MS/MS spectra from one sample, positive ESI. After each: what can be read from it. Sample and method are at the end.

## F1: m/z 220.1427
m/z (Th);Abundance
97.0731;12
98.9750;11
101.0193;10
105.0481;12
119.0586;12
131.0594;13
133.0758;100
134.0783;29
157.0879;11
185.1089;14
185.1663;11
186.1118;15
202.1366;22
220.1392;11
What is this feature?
Ion C12H18N3O+, likely [M+H]+ of C12H17N3O; structure open. This scan alone may not settle the call. Observed at 42 s.
Assigned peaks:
- 119.0586 C7H7N2+
- 131.0594 C8H7N2+ loss of C4H11NO
- 133.0758 C8H9N2+ loss of C4H9NO
- 185.1089 C12H13N2+ loss of H2O + NH3
Chance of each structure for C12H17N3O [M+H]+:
- Cimaterol, CC(C)NCC(O)c1ccc(N)c(C#N)c1 (11%)
- something else (89%)

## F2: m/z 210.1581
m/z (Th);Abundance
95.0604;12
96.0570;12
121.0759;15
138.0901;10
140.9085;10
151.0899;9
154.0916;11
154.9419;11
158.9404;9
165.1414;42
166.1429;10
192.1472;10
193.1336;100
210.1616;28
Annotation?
Ion C11H20N3O+, likely [M+H]+ of C11H19N3O; structure open. This scan alone may not settle the call. Observed at 54 s.
Assigned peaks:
- 95.0604 C5H7N2+
- 121.0759 C7H9N2+ loss of C4H11NO
- 138.0901 C8H12NO+ loss of C3H8N2
- 193.1336 C11H17N2O+ loss of NH3
- 210.1616 C11H20N3O+ (precursor)

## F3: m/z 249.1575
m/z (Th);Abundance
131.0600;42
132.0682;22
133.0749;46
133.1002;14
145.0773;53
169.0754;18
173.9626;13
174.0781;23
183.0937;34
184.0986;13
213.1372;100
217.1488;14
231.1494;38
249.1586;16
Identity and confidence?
Neutral losses: H2O to 231.1494, 2 H2O to 213.1372. Ranked ion formulas (unconfirmed): C14H21N2O2+ 0.83. Top candidate: [M+H]+ of C14H20N2O2. Under C14H21N2O2+: main product ions: 231.1494 C14H19N2O+, 213.1372 C14H17N2+, 183.0937 C12H11N2+, 169.0754 C11H9N2+, 145.0773 C9H9N2+, 133.1002 C10H13+, 133.0749 C8H9N2+, 131.0600 C8H7N2+. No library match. Observed at 154 s.

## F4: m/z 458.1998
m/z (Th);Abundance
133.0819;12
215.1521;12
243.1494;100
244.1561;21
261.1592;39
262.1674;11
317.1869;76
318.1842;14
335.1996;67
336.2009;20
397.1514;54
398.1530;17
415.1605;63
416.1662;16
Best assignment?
No formula scored well. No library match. Observed at 181 s.

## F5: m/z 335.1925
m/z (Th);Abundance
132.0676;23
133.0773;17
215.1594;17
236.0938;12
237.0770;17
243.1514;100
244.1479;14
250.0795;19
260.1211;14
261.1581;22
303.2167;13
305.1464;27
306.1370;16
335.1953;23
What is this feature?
Ranked ion formulas (unconfirmed): C18H27N2O4+ 0.16. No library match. Observed at 199 s.

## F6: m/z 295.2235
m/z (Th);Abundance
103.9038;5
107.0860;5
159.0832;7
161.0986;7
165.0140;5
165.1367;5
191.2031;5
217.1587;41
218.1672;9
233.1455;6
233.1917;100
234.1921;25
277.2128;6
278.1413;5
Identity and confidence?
Tentative composition C18H31O3+. Observed at 355 s.
Assigned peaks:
- 107.0860 C8H11+
- 217.1587 C15H21O+ loss of C3H10O2
- 233.1917 C16H25O+ loss of C2H6O2

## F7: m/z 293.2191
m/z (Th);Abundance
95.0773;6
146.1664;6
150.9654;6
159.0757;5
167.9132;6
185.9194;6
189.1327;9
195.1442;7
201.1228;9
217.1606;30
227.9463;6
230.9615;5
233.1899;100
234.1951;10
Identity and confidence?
Fragments with one fitting formula: 146.1664 C7H20N3+. Ranked ion formulas (unconfirmed): C17H29N2O2+ 0.12. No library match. Observed at 356 s.

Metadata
Instrument: impact
Study design: Marine sea surface water and sea spray aerosol samples were collected over a period of weeks in a mesocosm-type study (CAICE). Surface water was extracted on C18 or carbon (CARB) solid-phase filters and compared with aerosol samples by LC-MS.
Sample metadata: extract: C18 solid-phase filter; method: injection 20 uL; material: sea surface water
Project: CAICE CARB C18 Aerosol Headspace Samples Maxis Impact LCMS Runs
